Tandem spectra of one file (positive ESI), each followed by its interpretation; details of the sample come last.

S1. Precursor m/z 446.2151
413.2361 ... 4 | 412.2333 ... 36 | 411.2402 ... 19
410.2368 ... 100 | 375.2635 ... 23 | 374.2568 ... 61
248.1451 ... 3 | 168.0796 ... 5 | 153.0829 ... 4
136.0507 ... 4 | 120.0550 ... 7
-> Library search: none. No confident formula. Precursor loses HCl to 410.2368. By mass alone: 120.0550 C6H6N3+. tR 3.0 min.

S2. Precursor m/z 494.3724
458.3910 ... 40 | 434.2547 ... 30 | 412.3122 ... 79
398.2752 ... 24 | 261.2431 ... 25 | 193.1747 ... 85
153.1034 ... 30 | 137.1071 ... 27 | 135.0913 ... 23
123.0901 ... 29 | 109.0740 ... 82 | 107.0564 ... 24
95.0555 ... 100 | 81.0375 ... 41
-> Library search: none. No confident formula. By mass alone: 137.1071 C8H13N2+, 135.0913 C8H11N2+. tR 5.2 min.

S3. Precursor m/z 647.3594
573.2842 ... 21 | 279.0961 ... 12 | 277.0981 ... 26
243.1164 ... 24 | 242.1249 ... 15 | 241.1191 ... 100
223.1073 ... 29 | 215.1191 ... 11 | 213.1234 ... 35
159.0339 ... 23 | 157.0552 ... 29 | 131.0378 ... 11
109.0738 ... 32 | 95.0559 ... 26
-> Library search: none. No confident formula. tR 6.0 min.

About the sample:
Organism: Moorena bouillonii
Acquired on: impact HD
Study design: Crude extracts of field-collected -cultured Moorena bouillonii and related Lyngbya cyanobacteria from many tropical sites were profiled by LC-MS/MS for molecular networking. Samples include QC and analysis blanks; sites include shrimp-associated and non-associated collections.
Material: cyanobacterial biomass
Shrimp association: shrimp
Latitude and longitude as deposited: 13.45 N, 144.66 E
Extract: dichloromethane-methanol (2:1)
Setting: Guam
Title: Moorena bouillonii extracts
Tags: Cyanobacterium, Moorena bouillonii
MassIVE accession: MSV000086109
